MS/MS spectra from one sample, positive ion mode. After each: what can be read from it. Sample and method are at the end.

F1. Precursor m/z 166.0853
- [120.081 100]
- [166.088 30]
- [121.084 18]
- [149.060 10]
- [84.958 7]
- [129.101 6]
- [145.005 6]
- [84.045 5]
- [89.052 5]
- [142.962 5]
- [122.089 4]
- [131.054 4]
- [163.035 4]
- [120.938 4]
C9H12NO2+; most likely C9H11NO2 as [M+H]+. No structure assigned. (p = 0.89). Retention 0.6 min.
Possible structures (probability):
  0.17 Cinnamic acid, O=C(O)C=Cc1ccccc1 as [M+NH4]+
  0.03 Phenylalanine, NC(Cc1ccccc1)C(=O)O as [M+H]+
  0.80 not listed
Peak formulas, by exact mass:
  m/z 149.060 C9H9O2+
  m/z 120.081 C8H10N+
  m/z 84.045 C4H6NO+

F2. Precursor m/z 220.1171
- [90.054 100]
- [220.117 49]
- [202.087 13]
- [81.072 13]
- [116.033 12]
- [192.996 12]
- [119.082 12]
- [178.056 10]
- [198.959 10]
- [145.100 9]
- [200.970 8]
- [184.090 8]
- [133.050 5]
Tentatively pantothenic acid, CC(C)(CO)C(O)C(=O)NCCC(=O)O or a related isomer (C9H17NO5, [M+H]+). (p = 0.56). Retention 0.6 min.
Possible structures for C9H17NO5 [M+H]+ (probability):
  0.34 pantothenic acid, CC(C)(CO)C(O)C(=O)NCCC(=O)O
  0.03 2-[(2,4-dihydroxy-3,3-dimethylbutanoyl)amino]propanoic acid, CC(NC(=O)C(O)C(C)(C)CO)C(=O)O
  0.03 3-[(2,4-dihydroxy-4-methylpentanoyl)amino]propanoic acid, CC(C)(O)CC(O)C(=O)NCCC(=O)O
  0.60 not listed
Peak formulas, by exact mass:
  m/z 220.117 C9H18NO5+ (precursor)
  m/z 116.033 C4H6NO3+
  m/z 90.054 C3H8NO2+

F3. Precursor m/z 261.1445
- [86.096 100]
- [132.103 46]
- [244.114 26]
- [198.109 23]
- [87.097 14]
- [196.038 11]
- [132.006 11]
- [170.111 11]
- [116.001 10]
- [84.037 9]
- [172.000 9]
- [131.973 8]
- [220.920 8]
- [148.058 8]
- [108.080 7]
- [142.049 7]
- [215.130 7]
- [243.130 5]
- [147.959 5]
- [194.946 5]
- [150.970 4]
By mass alone: 142.049 C6H8NO3+, 108.080 C7H10N+, 86.096 C5H12N+. Possible markers: 86.096 (leucine or isoleucine immonium). No formula scored well. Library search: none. Retention 0.9 min.

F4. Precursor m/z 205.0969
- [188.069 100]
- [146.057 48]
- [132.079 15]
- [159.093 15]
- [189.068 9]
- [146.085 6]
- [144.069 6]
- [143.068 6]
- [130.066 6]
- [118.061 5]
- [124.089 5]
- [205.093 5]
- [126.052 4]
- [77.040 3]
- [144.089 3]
Likely Tryptophan, NC(Cc1c[nH]c2ccccc12)C(=O)O (C11H12N2O2, [M+H]+). Class: Indoles and derivatives. A better scan would help confirm this. (p = 0.87). Retention 0.9 min.
Possible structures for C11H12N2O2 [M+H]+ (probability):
  0.87 Tryptophan, NC(Cc1c[nH]c2ccccc12)C(=O)O
  0.13 not listed
Peak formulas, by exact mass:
  m/z 188.069 C11H10NO2+

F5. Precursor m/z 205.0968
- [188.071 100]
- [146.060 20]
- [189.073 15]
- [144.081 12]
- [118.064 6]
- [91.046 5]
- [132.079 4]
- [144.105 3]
The ion is C11H13N2O2+. A better scan would help confirm this. Retention 0.9 min.

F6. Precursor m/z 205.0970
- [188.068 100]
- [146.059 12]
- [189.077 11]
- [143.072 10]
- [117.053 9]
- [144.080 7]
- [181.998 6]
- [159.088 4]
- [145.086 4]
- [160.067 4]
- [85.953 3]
The ion is C11H13N2O2+. A better scan would help confirm this. Retention 1.0 min.

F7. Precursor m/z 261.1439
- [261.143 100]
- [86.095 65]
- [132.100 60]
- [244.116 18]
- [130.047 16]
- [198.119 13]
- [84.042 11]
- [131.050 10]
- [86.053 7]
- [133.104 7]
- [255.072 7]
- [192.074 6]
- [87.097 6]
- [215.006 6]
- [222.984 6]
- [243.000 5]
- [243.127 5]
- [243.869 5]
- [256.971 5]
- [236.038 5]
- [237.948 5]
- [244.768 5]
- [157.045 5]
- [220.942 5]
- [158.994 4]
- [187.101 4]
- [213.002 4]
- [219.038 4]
C11H21N2O5+; most likely C11H20N2O5 as [M+H]+. No structure assigned. Retention 1.0 min.

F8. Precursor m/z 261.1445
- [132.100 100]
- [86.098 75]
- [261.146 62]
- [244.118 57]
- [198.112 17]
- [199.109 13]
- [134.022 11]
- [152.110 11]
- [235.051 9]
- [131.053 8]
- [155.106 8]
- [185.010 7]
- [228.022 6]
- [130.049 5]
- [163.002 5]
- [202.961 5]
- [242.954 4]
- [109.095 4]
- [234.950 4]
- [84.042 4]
Mass differences fit NH3 to 244.118. By mass alone: 130.049 C5H8NO3+. No formula scored well. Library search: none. Retention 1.0 min.

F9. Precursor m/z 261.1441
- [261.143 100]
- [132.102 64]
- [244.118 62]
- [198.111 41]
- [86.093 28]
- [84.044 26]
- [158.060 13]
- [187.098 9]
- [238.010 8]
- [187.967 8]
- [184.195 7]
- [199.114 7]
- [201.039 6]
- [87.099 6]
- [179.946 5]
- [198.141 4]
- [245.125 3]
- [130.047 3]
Tentatively gamma-Glutamylleucine, CC(C)CC(NC(=O)CCC(N)C(=O)O)C(=O)O or a related isomer (C11H20N2O5, [M+H]+). Class: Carboxylic acids and derivatives. (p = 0.52). Retention 1.1 min.
Possible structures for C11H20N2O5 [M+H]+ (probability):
  0.52 gamma-Glutamylleucine, CC(C)CC(NC(=O)CCC(N)C(=O)O)C(=O)O
  0.14 gamma-Glu-Ile, CCC(C)C(NC(=O)CCC(N)C(=O)O)C(=O)O
  0.34 not listed
Peak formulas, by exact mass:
  m/z 261.143 C11H21N2O5+ (precursor)
  m/z 244.118 C11H18NO5+
  m/z 198.111 C10H16NO3+
  m/z 158.060 C10H8NO+
  m/z 132.102 C6H14NO2+
  m/z 84.044 C4H6NO+

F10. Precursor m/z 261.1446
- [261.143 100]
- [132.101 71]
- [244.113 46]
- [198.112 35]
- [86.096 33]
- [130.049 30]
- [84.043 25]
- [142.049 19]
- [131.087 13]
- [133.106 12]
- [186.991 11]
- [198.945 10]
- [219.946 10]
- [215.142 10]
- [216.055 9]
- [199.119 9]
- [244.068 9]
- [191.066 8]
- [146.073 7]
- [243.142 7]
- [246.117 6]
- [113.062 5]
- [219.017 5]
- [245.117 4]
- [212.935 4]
Tentatively gamma-Glutamylleucine, CC(C)CC(NC(=O)CCC(N)C(=O)O)C(=O)O or a related isomer (C11H20N2O5, [M+H]+). (p = 0.51). Retention 1.1 min.
Possible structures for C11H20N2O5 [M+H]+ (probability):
  0.51 gamma-Glutamylleucine, CC(C)CC(NC(=O)CCC(N)C(=O)O)C(=O)O
  0.14 gamma-Glu-Ile, CCC(C)C(NC(=O)CCC(N)C(=O)O)C(=O)O
  0.35 not listed
Peak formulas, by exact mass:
  m/z 261.143 C11H21N2O5+ (precursor)
  m/z 198.112 C10H16NO3+
  m/z 191.066 C6H11N2O5+
  m/z 146.073 C10H10O+•
  m/z 142.049 C6H8NO3+
  m/z 132.101 C6H14NO2+
  m/z 130.049 C5H8NO3+
  m/z 86.096 C5H12N+
  m/z 84.043 C4H6NO+

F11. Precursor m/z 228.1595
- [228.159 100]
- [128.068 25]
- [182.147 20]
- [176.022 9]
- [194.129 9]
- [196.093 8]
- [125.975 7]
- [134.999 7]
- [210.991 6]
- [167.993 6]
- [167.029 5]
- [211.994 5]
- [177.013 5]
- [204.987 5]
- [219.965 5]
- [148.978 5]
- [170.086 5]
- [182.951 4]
Ion formula probably C12H22NO3+. A better scan would help confirm this. Retention 1.2 min.

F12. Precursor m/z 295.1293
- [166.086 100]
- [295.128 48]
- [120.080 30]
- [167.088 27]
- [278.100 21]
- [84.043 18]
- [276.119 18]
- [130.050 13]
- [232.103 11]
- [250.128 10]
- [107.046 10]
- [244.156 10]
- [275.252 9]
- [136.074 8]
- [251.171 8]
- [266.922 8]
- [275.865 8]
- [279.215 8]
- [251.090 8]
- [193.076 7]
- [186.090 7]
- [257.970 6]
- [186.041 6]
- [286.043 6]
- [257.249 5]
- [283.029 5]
Tentatively Glutamylphenylalanine, NC(CCC(=O)NC(Cc1ccccc1)C(=O)O)C(=O)O (C14H18N2O5, [M+H]+). (p = 0.58). Retention 1.4 min.
Possible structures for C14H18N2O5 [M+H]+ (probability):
  0.58 Glutamylphenylalanine, NC(CCC(=O)NC(Cc1ccccc1)C(=O)O)C(=O)O
  0.42 not listed
Peak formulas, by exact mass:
  m/z 295.128 C14H19N2O5+ (precursor)
  m/z 278.100 C14H16NO5+
  m/z 251.090 C13H15O5+
  m/z 193.076 C13H9N2+
  m/z 186.090 C12H12NO+
  m/z 166.086 C9H12NO2+
  m/z 130.050 C5H8NO3+
  m/z 120.080 C8H10N+
  m/z 107.046 C2H7N2O3+

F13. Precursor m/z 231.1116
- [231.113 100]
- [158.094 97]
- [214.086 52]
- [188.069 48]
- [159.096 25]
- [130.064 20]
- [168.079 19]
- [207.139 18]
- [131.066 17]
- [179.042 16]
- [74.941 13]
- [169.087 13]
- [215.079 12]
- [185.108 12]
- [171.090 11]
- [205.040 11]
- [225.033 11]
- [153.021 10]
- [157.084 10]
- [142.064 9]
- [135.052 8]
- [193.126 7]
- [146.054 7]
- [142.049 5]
The ion is C13H15N2O2+. A better scan would help confirm this. Retention 1.8 min.

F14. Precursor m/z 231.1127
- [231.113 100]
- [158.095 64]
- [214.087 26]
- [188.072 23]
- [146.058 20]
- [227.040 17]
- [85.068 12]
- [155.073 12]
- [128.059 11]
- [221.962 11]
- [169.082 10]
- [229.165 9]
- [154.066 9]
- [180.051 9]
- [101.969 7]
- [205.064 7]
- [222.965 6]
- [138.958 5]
The ion is C13H15N2O2+. A better scan would help confirm this. Retention 1.8 min.

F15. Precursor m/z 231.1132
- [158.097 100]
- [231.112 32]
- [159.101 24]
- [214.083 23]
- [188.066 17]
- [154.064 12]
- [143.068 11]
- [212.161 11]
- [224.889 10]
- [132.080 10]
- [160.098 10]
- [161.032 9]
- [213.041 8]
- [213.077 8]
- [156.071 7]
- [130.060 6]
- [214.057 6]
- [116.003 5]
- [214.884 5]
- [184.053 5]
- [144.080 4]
C13H15N2O2+; most likely C13H14N2O2 as [M+H]+. No structure assigned. (p = 0.86). Retention 1.8 min.
Possible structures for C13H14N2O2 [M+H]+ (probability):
  0.44 Tetrahydroharman-3-carboxylic acid, CC1NC(C(=O)O)Cc2c1[nH]c1ccccc21
  0.03 N-[2-(2-methyl-1H-indol-3-yl)ethyl]-2-oxoacetamide, Cc1[nH]c2ccccc2c1CCNC(=O)C=O
  0.53 not listed
Peak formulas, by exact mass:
  m/z 231.112 C13H15N2O2+ (precursor)
  m/z 158.097 C11H12N+
  m/z 154.064 C11H8N+
  m/z 132.080 C9H10N+

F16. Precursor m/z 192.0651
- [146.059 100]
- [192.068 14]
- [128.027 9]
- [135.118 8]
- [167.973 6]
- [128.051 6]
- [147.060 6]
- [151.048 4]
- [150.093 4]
C10H10NO3+; most likely C10H9NO3 as [M+H]+. No structure assigned. A better scan would help confirm this. (p = 0.92). Retention 2.3 min.
Possible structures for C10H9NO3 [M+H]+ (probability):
  0.46 5-hydroxyindole-3-acetic acid, O=C(O)Cc1c[nH]c2ccc(O)cc12
  0.04 (2-oxo-2,3-dihydro-1H-indol-3-yl)acetic acid, O=C(O)CC1C(O)=Nc2ccccc21
  0.50 not listed
Peak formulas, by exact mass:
  m/z 146.059 C9H8NO+

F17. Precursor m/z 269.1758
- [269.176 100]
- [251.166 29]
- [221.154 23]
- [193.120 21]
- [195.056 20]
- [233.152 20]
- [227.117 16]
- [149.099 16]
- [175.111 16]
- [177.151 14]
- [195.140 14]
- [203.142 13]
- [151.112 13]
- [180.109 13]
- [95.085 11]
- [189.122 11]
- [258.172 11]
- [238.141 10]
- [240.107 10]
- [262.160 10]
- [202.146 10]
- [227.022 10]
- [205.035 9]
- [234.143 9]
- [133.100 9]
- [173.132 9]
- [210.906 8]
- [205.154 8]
By mass alone: 151.112 C10H15O+, 133.100 C10H13+, 95.085 C7H11+. No formula scored well. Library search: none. Retention 2.3 min.

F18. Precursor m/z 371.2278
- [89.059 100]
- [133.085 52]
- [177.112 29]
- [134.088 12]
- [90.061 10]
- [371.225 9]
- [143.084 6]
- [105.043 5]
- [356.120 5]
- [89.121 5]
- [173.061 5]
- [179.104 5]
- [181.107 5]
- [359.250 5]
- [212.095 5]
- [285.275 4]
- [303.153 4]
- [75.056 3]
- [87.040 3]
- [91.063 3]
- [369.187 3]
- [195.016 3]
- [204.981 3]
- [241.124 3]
Likely Octaethylene glycol, OCCOCCOCCOCCOCCOCCOCCOCCO (C16H34O9, [M+H]+). (p = 0.88). Retention 2.4 min.
Possible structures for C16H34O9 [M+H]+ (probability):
  0.88 Octaethylene glycol, OCCOCCOCCOCCOCCOCCOCCOCCO
  0.12 not listed
Peak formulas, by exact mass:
  m/z 371.225 C16H35O9+ (precursor)
  m/z 181.107 C7H17O5+
  m/z 177.112 C8H17O4+ (*CCOCCOCCOCCO)
  m/z 143.084 C11H11+
  m/z 133.085 C6H13O3+ (*CCOCCOCCO)
  m/z 89.059 C4H9O2+ (*CCOCCO)

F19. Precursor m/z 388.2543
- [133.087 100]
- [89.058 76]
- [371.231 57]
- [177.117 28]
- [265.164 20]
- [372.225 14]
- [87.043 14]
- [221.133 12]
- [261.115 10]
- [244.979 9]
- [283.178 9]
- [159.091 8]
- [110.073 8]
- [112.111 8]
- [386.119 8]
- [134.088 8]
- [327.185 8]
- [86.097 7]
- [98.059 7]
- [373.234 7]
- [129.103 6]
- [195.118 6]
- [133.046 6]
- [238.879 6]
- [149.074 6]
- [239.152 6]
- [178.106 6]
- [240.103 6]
Ion formula probably C16H38NO9+. A better scan would help confirm this. Retention 2.4 min.

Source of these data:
Source: Homo sapiens
Acquired on: maXis
Extract: methanol-water (1:1)
Method: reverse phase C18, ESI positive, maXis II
Material: feces
Clinical group: liver cirrhosis
Title: twin study
MassIVE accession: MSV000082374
